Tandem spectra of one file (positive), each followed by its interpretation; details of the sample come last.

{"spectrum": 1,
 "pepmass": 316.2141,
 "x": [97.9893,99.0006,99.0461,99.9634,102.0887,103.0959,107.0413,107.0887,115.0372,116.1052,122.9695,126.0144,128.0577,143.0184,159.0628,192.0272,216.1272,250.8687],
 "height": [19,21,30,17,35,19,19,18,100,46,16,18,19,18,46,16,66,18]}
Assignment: Ion formula probably C16H30NO5+. A better scan would help confirm this. Some main peaks are unassigned, so the spectrum may be mixed. Retention time: 175 s.

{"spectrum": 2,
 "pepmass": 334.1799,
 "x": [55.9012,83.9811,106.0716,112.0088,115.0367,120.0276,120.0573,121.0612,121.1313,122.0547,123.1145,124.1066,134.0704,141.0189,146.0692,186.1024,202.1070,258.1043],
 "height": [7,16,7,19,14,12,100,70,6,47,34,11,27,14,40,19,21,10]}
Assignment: Tentatively Adiphenine, CCN(CC)CCOC(=O)C(c1ccccc1)c1ccccc1 (C20H25NO2, [M+Na]+). This ion alone may not settle the call. Confidence 0.51. Retention time: 193 s.
Assigned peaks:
  m/z 121.0612 C6H10NaO+

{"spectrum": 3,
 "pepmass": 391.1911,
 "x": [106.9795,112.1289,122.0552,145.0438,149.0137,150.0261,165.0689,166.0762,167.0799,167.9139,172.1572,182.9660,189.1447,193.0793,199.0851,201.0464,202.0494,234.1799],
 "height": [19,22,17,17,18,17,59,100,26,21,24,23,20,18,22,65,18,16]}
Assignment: Tentatively Meclizine, Cc1cccc(CN2CCN(C(c3ccccc3)c3ccc(Cl)cc3)CC2)c1 (C25H27ClN2, [M+H]+). Some main peaks are unassigned, so the spectrum may be mixed. Retention time: 295 s.

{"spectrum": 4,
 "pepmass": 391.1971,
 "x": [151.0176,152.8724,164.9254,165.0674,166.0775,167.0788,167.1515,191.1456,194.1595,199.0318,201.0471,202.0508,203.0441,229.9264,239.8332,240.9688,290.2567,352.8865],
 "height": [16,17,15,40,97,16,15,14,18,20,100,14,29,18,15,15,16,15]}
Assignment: Tentatively Meclizine, Cc1cccc(CN2CCN(C(c3ccccc3)c3ccc(Cl)cc3)CC2)c1 (C25H27ClN2, [M+H]+). Some main peaks are unassigned, so the spectrum may be mixed. Retention time: 296 s.

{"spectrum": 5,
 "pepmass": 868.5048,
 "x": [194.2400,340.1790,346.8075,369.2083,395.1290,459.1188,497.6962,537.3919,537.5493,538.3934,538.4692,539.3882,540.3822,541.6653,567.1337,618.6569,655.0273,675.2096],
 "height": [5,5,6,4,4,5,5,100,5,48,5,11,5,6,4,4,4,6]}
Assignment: Ion formula probably C45H74NO15+. Confidence 0.69. Retention time: 333 s.
Assigned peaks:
  m/z 539.3882 C31H55O7+
  m/z 540.3822 C30H54NO7+

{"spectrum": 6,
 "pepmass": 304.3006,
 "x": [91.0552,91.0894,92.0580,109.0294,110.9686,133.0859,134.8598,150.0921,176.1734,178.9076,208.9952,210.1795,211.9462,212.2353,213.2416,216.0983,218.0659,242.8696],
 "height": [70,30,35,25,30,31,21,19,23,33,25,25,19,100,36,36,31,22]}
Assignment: Ion formula C21H38N+; adduct and structure open. Some main peaks are unassigned, so the spectrum may be mixed. Retention time: 326 s.

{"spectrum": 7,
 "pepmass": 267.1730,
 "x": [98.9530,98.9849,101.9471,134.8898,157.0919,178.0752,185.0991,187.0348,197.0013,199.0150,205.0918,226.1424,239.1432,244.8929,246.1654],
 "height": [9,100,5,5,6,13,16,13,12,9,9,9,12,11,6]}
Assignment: Ion C12H28O4P+, likely [M+H]+ of C12H27O4P; structure open. A better scan would help confirm this. Confidence 0.76. Retention time: 343 s.
Assigned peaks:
  m/z 98.9849 H4O4P+

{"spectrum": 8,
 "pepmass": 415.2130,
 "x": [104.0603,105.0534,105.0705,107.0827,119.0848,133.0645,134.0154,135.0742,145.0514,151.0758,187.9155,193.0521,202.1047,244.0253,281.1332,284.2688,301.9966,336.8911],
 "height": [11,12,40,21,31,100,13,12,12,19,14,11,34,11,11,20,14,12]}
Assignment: Ion formula probably C24H31O6+. A better scan would help confirm this. Confidence 0.79. Retention time: 339 s.
Assigned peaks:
  m/z 105.0534 C4H9O3+
  m/z 105.0705 C8H9+
  m/z 119.0848 C9H11+
  m/z 133.0645 C9H9O+
  m/z 151.0758 C9H11O2+
  m/z 281.1332 C22H17+

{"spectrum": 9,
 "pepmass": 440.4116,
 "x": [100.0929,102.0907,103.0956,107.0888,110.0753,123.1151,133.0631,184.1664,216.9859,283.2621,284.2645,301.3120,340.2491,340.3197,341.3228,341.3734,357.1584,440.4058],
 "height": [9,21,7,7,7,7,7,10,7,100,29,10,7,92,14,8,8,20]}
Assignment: Ion C27H54NO3+, likely [M+H]+ of C27H53NO3; structure open. Confidence 0.88. Retention time: 358 s.
Ranked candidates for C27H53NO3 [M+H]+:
  CCCCCCCCCCCCCCCC(=O)OCCN1C(C)(C)CC(O)CC1(C)C (in silico): 21%
  something else: 79%
Assigned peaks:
  m/z 102.0907 C5H12NO+
  m/z 123.1151 C9H15+
  m/z 133.0631 C9H9O+
  m/z 283.2621 C18H35O2+
  m/z 301.3120 C19H41O2+
  m/z 340.3197 C21H42NO2+
  m/z 341.3734 C23H49O+ loss of C4H5NO2
  m/z 440.4058 C27H54NO3+ (precursor)

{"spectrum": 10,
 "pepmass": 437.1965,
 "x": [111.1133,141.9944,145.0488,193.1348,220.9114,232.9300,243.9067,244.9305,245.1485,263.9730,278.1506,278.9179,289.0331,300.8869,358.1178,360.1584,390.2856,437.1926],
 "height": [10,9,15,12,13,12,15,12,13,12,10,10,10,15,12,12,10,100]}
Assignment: Ion formula probably C24H30NaO6+. This ion alone may not settle the call. Retention time: 316 s.

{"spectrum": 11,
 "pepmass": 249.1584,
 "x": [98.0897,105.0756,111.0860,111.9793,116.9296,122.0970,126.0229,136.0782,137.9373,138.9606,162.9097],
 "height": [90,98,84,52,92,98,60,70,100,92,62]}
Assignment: Ion formula C12H22N2NaO2+; adduct and structure open. A better scan would help confirm this. Some main peaks are unassigned, so the spectrum may be mixed. Retention time: 150 s.

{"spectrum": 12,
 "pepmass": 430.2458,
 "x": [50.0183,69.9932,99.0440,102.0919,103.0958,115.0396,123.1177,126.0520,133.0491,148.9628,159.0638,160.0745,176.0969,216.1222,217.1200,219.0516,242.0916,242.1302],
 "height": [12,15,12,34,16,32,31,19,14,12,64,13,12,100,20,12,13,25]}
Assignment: Likely COC(=O)CCC(=O)OCCN1C(C)(C)CC(OC(=O)CCC(=O)OC)CC1(C)C (C21H35NO8, [M+H]+). A better scan would help confirm this. Confidence 0.73. Retention time: 206 s.
Ranked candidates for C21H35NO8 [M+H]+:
  COC(=O)CCC(=O)OCCN1C(C)(C)CC(OC(=O)CCC(=O)OC)CC1(C)C: 73%
  something else: 27%
Assigned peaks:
  m/z 69.9932 C2NO2+
  m/z 99.0440 C5H7O2+
  m/z 102.0919 C5H12NO+
  m/z 115.0396 C5H7O3+ (piece *C(=O)CCC(=O)OC)
  m/z 123.1177 C9H15+
  m/z 133.0491 C5H9O4+ (piece *OC(=O)CCC(=O)OC)
  m/z 159.0638 C7H11O4+ (piece *CCOC(=O)CCC(=O)OC)
  m/z 160.0745 C10H10NO+
  m/z 216.1222 C10H18NO4+
  m/z 217.1200 C14H17O2+

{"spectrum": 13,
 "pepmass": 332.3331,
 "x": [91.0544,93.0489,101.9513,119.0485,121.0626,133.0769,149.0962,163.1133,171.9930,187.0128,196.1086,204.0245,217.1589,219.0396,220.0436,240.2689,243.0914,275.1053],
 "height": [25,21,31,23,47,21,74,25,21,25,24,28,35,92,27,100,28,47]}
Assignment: Likely Benzyl-dimethyl-tetradecylammonium, CCCCCCCCCCCCCC[N+](C)(C)Cc1ccccc1 or a close isomer (C23H42N, [M]+). Some main peaks are unassigned, so the spectrum may be mixed. Retention time: 354 s.

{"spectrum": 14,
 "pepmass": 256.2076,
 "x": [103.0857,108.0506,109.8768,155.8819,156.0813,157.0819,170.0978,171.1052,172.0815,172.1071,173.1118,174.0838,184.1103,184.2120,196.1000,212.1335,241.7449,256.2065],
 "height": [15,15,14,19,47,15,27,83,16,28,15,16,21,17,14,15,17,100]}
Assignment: Ion formula probably C18H26N+. A better scan would help confirm this. Some main peaks are unassigned, so the spectrum may be mixed. Retention time: 348 s.

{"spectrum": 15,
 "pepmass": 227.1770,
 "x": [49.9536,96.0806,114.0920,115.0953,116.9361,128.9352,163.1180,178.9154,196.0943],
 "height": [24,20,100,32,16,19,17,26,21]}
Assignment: Ion formula C12H23N2O2+; adduct and structure open. A better scan would help confirm this. Some main peaks are unassigned, so the spectrum may be mixed. Retention time: 158 s.

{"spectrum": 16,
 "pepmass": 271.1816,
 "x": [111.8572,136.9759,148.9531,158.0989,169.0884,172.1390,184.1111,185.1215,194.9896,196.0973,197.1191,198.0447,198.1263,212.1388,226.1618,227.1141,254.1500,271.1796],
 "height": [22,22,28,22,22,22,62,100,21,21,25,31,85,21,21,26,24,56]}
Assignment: Ion formula probably C17H23N2O+. Some main peaks are unassigned, so the spectrum may be mixed. Retention time: 201 s.

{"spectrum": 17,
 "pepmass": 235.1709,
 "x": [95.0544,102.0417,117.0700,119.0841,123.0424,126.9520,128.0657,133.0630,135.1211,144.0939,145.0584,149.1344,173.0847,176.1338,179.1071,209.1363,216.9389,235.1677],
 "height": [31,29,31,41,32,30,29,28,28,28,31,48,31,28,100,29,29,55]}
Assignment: Ion formula C15H23O2+; adduct and structure open. A better scan would help confirm this. Some main peaks are unassigned, so the spectrum may be mixed. Retention time: 352 s.

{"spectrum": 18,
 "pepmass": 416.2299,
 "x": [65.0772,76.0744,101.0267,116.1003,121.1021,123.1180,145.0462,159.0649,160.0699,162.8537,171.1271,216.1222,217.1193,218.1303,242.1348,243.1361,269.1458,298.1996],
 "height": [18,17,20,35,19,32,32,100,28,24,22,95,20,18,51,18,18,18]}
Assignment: Ion C20H34NO8+, likely [M+H]+ of C20H33NO8; structure open. A better scan would help confirm this. Confidence 0.89. Retention time: 189 s.
Ranked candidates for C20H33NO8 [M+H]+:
  COC(=O)CCC(=O)OCCN1C(C)(C)CC(OC(=O)CCC(=O)O)CC1(C)C (in silico): 14%
  something else: 86%
Assigned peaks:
  m/z 76.0744 C3H10NO+
  m/z 121.1021 C9H13+
  m/z 123.1180 C9H15+
  m/z 159.0649 C7H11O4+
  m/z 216.1222 C10H18NO4+
  m/z 217.1193 C14H17O2+
  m/z 298.1996 C16H28NO4+

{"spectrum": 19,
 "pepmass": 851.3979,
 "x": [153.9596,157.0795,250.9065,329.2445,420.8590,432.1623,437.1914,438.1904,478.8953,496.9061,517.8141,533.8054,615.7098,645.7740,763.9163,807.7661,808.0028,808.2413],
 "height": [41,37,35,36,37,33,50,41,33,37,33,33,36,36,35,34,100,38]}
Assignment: Ion formula probably C48H60NaO12+. A better scan would help confirm this. Some main peaks are unassigned, so the spectrum may be mixed. Retention time: 326 s.

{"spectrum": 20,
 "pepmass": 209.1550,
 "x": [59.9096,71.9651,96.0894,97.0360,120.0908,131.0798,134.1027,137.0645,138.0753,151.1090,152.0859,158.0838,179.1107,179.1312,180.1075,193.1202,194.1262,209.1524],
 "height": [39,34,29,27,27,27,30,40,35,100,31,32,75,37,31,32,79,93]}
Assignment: Ion formula probably C13H21O2+. A better scan would help confirm this. Some main peaks are unassigned, so the spectrum may be mixed. Retention time: 348 s.

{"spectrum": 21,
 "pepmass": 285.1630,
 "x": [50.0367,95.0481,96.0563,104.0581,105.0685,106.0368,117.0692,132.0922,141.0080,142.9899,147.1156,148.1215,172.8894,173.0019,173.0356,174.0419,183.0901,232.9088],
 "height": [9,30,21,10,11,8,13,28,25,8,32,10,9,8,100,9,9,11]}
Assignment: Ion C15H26O3P+, likely [M+H]+ of C15H25O3P; structure open. A better scan would help confirm this. Confidence 0.90. Retention time: 352 s.
Assigned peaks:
  m/z 105.0685 C8H9+
  m/z 117.0692 C9H9+
  m/z 142.9899 C5H4O3P+
  m/z 147.1156 C11H15+
  m/z 173.0356 C7H10O3P+

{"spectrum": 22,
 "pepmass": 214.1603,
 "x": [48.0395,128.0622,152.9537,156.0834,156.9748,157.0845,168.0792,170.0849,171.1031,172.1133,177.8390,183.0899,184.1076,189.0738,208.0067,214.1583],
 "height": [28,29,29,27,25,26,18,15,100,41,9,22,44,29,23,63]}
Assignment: Ion formula probably C15H20N+. A better scan would help confirm this. Some main peaks are unassigned, so the spectrum may be mixed. Retention time: 273 s.

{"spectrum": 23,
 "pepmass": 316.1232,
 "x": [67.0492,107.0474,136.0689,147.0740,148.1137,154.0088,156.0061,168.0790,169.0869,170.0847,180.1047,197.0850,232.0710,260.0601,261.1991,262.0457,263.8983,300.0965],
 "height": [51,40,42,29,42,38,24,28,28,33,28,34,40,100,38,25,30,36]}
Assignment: Ion formula probably C17H19ClN3O+. A better scan would help confirm this. Some main peaks are unassigned, so the spectrum may be mixed. Retention time: 129 s.

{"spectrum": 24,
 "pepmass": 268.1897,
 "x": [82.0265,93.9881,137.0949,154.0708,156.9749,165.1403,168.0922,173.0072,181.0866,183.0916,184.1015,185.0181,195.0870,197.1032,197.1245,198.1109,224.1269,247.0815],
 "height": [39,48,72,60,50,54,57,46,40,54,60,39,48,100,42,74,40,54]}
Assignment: Ion formula probably C15H26NO3+. A better scan would help confirm this. Some main peaks are unassigned, so the spectrum may be mixed. Retention time: 281 s.

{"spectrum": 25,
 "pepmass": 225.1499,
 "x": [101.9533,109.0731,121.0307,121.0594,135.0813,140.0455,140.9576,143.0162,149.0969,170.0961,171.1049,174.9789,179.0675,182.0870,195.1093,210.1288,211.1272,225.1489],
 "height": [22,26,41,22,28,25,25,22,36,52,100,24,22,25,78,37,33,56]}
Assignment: Ion formula probably C13H21O3+. A better scan would help confirm this. Some main peaks are unassigned, so the spectrum may be mixed. Retention time: 282 s.

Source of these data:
MS platform: maXis
Study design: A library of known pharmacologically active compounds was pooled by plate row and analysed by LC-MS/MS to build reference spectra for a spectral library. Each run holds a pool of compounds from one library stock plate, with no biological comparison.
Extract: methanol
Dose: 10 µM
Run type: standard
Project: NIH Pharmacologically Active Library
